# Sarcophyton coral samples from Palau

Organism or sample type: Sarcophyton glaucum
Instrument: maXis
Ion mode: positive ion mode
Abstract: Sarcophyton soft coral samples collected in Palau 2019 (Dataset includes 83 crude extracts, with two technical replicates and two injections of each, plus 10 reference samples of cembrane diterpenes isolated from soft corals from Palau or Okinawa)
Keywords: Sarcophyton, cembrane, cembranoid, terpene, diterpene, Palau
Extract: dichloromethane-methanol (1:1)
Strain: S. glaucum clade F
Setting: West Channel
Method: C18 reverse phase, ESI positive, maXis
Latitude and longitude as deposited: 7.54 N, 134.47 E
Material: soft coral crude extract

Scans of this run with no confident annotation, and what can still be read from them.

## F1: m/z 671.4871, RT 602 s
283.191 (29), 315.219 (36), 355.215 (923), 356.219 (226), 357.224 (38), 611.465 (999, C37H64NaO5+), 612.472 (401, C37H65NaO5+•), 613.485 (77), 614.489 (29), 671.487 (394, C39H68NaO7+ precursor)
Call: [M+Na]+ of C39H68O7; a weak lead is Uvaricin, CCCCCCCCCCC(OC(C)=O)C1CCC(C2CCC(C(O)CCCCCCCCCCCCC3=CC(C)OC3=O)O2)O1 or something close to it.
Structure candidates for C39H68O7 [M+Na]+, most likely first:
  Uvaricin, CCCCCCCCCCC(OC(C)=O)C1CCC(C2CCC(C(O)CCCCCCCCCCCCC3=CC(C)OC3=O)O2)O1 0.64
  other 0.36

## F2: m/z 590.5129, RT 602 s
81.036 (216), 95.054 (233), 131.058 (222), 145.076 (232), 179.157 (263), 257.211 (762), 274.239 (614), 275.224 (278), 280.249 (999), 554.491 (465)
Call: Precursor loses 2 H2O to 554.491. Small ions: 145.076 C9H9N2+.

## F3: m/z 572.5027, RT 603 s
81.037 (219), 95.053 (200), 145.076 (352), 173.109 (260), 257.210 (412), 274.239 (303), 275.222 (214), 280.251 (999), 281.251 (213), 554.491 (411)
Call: Precursor loses H2O to 554.491. Small ions: 145.076 C9H9N2+.

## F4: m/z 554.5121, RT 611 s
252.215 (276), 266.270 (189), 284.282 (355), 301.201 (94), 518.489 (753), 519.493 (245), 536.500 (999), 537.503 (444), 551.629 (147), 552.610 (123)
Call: Precursor loses H2O to 536.500, 2 H2O to 518.489.

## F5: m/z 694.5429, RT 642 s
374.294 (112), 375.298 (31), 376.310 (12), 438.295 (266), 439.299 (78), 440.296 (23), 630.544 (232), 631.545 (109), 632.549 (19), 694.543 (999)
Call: Reads as inorganic or metal-containing ion. This scan alone may not settle the call.

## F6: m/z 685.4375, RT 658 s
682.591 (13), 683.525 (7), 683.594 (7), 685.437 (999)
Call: The ion is C42H63NaO4P+. Another ion of the same compound would help confirm this.

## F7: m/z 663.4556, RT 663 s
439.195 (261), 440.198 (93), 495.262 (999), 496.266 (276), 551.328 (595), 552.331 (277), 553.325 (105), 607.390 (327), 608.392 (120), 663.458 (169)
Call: The ion is C42H64O4P+. This scan alone may not settle the call.

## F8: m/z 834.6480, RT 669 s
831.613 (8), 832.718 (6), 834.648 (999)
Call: Best ion formula, uncertain: C47H89NNaO9+. Another ion of the same compound would help confirm this.

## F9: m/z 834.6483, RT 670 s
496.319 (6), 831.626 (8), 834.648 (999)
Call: Best ion formula, uncertain: C47H89NNaO9+. Another ion of the same compound would help confirm this.

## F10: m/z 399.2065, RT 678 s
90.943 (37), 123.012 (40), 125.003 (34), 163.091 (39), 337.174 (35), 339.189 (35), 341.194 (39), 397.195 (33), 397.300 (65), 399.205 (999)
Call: Best ion formula, uncertain: C21H29FN2NaO3+. This scan alone may not settle the call.

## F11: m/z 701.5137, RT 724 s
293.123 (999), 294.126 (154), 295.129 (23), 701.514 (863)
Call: Candidate ion formulas, none certain: C39H74O8P+ (score 0.51, explains 81%); C38H73N2O7S+ (score 0.12, explains 87%). Top candidate: [M+H]+ of C39H73O8P.

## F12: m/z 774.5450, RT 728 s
120.938 (248), 163.985 (545), 307.288 (176), 463.220 (254), 633.524 (405), 634.530 (222, C37H74NNaO3P+), 731.500 (999, C41H73NaO7P+), 732.503 (479), 772.574 (355), 774.544 (988, C43H78NNaO7P+ precursor)
Call: Best ion formula, uncertain: C43H78NNaO7P+. Another ion of the same compound would help confirm this.

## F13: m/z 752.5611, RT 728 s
203.160 (117), 269.213 (70), 294.304 (103), 307.286 (164), 349.189 (185), 361.264 (999), 362.267 (252), 392.286 (334), 393.290 (63), 611.542 (101, C41H71O3+)
Call: A weak lead: PE O-38:5, C43H78NO7P, [M+H]+. This scan alone may not settle the call.

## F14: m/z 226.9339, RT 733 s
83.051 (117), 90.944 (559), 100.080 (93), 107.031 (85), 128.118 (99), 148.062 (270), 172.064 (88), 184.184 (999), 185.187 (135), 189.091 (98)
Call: Reads as inorganic or metal-containing ion. This scan alone may not settle the call.

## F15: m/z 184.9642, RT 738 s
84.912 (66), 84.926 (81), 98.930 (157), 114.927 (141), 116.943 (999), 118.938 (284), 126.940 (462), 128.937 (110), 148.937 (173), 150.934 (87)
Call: Reads as inorganic or metal-containing ion.

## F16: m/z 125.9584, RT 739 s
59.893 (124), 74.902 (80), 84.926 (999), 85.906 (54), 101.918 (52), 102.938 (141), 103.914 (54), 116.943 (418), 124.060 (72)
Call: Reads as inorganic or metal-containing ion.

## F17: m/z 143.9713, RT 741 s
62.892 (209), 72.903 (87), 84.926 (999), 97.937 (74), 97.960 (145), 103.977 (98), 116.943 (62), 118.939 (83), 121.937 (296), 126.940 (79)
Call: Reads as inorganic or metal-containing ion.
